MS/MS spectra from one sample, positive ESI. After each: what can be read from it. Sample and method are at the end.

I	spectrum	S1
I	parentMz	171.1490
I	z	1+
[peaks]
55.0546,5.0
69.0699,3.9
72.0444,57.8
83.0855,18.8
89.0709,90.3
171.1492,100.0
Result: C9H19N2O+; most likely C9H18N2O as [M+H]+. No structure assigned. (p = 0.90). It comes off at 2387 s.
Chance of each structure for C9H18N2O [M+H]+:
28% 3-Cyclohexyl-1,1-dimethylurea, CN(C)C(=O)NC1CCCCC1
72% something else
Peaks:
55.0546: C4H7+ (C5H12N2O lost)
69.0699: C5H9+ (C4H10N2O lost)
72.0444: C3H6NO+ (C6H13N lost)
83.0855: C6H11+ (C3H8N2O lost)
89.0709: C3H9N2O+ (C6H10 lost)
171.1492: precursor

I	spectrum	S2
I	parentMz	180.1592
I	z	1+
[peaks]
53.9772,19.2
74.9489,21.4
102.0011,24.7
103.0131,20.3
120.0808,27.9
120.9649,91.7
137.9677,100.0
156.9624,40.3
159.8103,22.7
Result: Likely inorganic or metal-containing ion. This scan alone may not settle the call. (p = 0.78). It comes off at 2391 s.

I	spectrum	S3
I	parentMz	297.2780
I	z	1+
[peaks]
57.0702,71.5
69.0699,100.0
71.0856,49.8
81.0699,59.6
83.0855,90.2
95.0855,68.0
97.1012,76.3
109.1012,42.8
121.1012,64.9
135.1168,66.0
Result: Tentatively the lipid FA 18:1 methyl ester (C19H36O2, [M+H]+). (p = 0.65). It comes off at 2389 s.
Peaks:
57.0702: C4H9+
69.0699: C5H9+
71.0856: C5H11+
81.0699: C6H9+
83.0855: C6H11+
95.0855: C7H11+
97.1012: C7H13+
109.1012: C8H13+ (C11H24O2 lost)
121.1012: C9H13+ (C10H24O2 lost)
135.1168: C10H15+ (C9H22O2 lost)

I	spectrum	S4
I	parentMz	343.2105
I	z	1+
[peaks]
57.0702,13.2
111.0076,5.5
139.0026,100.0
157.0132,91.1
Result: [M+H]+ of C18H30O6; a weak lead is tributyl (Z)-prop-1-ene-1,2,3-tricarboxylate, CCCCOC(=O)C=C(CC(=O)OCCCC)C(=O)OCCCC or something close to it. (p = 0.53). It comes off at 2390 s.
Peaks:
57.0702: C4H9+
111.0076: C5H3O3+
157.0132: C6H5O5+ (C12H26O lost)

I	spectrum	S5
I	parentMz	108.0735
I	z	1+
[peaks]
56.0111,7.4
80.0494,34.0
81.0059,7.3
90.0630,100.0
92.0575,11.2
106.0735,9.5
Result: Ion formula probably C4H11O3+. What was isolated is the M+1 isotope of that ion. It comes off at 2390 s.

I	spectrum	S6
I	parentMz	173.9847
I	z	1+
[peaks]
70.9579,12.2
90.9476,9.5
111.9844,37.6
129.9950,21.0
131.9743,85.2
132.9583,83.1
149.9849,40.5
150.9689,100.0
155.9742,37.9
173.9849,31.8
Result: Likely inorganic or metal-containing ion. (p = 0.80). It comes off at 2388 s.

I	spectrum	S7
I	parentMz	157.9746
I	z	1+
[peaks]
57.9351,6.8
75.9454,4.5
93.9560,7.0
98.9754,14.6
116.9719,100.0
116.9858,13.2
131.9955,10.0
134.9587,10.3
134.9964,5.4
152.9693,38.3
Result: Likely inorganic or metal-containing ion. (p = 0.80). It comes off at 2387 s.

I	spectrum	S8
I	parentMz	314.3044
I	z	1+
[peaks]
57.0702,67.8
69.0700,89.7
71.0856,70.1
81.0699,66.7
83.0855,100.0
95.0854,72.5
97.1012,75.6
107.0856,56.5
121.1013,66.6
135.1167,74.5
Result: C19H40NO2+; most likely C19H36O2 as [M+NH4]+. No structure assigned. (p = 0.72). It comes off at 2389 s.
Peaks:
57.0702: C4H9+
69.0700: C5H9+
71.0856: C5H11+
81.0699: C6H9+
83.0855: C6H11+
95.0854: C7H11+
97.1012: C7H13+
107.0856: C8H11+
121.1013: C9H13+ (C10H27NO2 lost)
135.1167: C10H15+ (C9H25NO2 lost)

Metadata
Acquired on: Thermo Exactive Plus Orbitrap
Run type: blank
Method: HILIC, positive mode
Dataset: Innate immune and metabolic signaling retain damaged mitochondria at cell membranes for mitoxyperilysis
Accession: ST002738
